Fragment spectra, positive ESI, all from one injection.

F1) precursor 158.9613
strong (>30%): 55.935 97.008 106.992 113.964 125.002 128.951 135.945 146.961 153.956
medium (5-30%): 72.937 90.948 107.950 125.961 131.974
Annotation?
Likely inorganic or metal-containing ion. (p = 0.80). It comes off at 1.7 min.

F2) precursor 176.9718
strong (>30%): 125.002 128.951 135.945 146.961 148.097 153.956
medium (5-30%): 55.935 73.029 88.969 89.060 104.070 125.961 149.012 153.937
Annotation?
Ion formula probably C3H7Cl2O4+. Some main peaks are unassigned, so the spectrum may be mixed. It comes off at 1.7 min.

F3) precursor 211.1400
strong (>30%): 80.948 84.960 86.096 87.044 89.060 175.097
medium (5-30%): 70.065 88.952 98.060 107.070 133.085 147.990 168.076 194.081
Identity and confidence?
Low-mass fragments fit 89.060 C4H9O2+, 87.044 C4H7O2+, 86.096 C5H12N+. Commonly read as 89.060 (polyethylene glycol unit), 86.096 (leucine or isoleucine immonium), though other structures fit. It comes off at 1.8 min.

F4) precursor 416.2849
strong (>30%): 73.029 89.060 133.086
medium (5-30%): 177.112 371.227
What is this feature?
Ion C18H42NO9+, likely [M+NH4]+ of C18H38O9; structure open. (p = 0.82). It comes off at 1.8 min.
Peak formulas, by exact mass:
  m/z 371.227 C16H35O9+ (C2H7N lost)
  m/z 177.112 C8H17O4+
  m/z 133.086 C6H13O3+
  m/z 89.060 C4H9O2+
  m/z 73.029 C3H5O2+
Ranked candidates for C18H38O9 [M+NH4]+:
  3,6,9,12,15,18,21,24-octaoxahexacosan-1-ol, CCOCCOCCOCCOCCOCCOCCOCCOCCO: 0.41
  something else: 0.59

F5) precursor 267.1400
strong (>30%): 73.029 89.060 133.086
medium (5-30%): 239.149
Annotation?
Low-mass fragments fit 89.060 C4H9O2+, 73.029 C3H5O2+. Commonly read as 89.060 (polyethylene glycol unit), though other structures fit. It comes off at 1.8 min.

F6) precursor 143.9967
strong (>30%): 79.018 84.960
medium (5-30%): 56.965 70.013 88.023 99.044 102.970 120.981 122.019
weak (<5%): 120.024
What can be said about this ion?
Likely inorganic or metal-containing ion. This scan alone may not settle the call. (p = 0.78). It comes off at 1.8 min.

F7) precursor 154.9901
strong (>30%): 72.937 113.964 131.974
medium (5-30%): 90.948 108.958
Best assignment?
Likely inorganic or metal-containing ion. (p = 0.80). It comes off at 1.8 min.

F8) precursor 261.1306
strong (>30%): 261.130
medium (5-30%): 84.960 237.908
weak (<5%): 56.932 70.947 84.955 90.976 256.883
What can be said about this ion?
Composition C10H22NaO6+; not identified further. This ion alone may not settle the call. It comes off at 1.8 min.

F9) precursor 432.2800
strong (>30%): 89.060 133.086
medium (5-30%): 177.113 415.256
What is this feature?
Likely Nonaethylene glycol, OCCOCCOCCOCCOCCOCCOCCOCCOCCO (C18H38O10, [M+NH4]+). Class: Organooxygen compounds. (p = 0.87). It comes off at 1.8 min.
Peak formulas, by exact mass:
  m/z 415.256 C18H39O10+ (NH3 lost)
  m/z 177.113 C8H17O4+ (*CCOCCOCCOCCO)
  m/z 133.086 C6H13O3+ (*CCOCCOCCO)
  m/z 89.060 C4H9O2+ (*CCOCCO)
Ranked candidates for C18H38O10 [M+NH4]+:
  Nonaethylene glycol, OCCOCCOCCOCCOCCOCCOCCOCCOCCO: 0.87
  something else: 0.13

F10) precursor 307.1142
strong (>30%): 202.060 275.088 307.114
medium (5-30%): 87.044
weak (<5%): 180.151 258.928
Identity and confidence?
Ion formula probably C14H20NaO6+. (p = 0.53). It comes off at 1.8 min.
Peak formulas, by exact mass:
  m/z 307.114 C14H20NaO6+ precursor
  m/z 275.088 C13H16NaO5+ (CH4O lost)
  m/z 202.060 C10H11NaO3+•
  m/z 87.044 C4H7O2+

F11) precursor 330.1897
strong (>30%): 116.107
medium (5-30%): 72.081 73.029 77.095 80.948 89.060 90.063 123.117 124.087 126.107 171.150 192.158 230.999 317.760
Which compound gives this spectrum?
Ion formula probably C16H28NO6+. (p = 0.84). It comes off at 1.9 min.
Peak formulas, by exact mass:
  m/z 123.117 C9H15+
  m/z 116.107 C6H14NO+
  m/z 89.060 C4H9O2+
  m/z 73.029 C3H5O2+
  m/z 72.081 C4H10N+

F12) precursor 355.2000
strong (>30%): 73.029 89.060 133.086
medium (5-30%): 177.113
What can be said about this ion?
Low-mass fragments fit 89.060 C4H9O2+, 73.029 C3H5O2+. Commonly read as 89.060 (polyethylene glycol unit), though other structures fit. It comes off at 1.9 min.

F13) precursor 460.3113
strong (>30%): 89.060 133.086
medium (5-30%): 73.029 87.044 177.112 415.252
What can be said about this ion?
Tentatively PEG-10EO, CCOCCOCCOCCOCCOCCOCCOCCOCCOCCO (C20H42O10, [M+NH4]+). Class: Organooxygen compounds. (p = 0.52). It comes off at 1.9 min.
Peak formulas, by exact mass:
  m/z 415.252 C18H39O10+ (C2H7N lost)
  m/z 177.112 C8H17O4+
  m/z 133.086 C6H13O3+
  m/z 89.060 C4H9O2+
  m/z 87.044 C4H7O2+
  m/z 73.029 C3H5O2+
Ranked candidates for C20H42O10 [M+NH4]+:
  PEG-10EO, CCOCCOCCOCCOCCOCCOCCOCCOCCOCCO: 0.52
  something else: 0.48

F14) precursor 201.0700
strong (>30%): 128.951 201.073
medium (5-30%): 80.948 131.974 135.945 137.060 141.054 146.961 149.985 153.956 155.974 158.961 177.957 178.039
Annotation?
Not annotated. It comes off at 1.9 min.

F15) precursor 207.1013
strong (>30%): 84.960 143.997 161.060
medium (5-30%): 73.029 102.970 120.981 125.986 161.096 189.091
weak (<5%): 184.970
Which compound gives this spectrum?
Reads as calcium adduct ion (CaC6H19N2O3+). (p = 0.75). It comes off at 1.9 min.

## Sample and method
Source given for the study: environmental samples
Acquired on: Q Exactive
Preparation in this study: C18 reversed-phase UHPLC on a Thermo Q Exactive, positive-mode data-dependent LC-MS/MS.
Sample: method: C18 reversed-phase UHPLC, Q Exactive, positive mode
Data set: EMP 500 Metabolomics
Tags: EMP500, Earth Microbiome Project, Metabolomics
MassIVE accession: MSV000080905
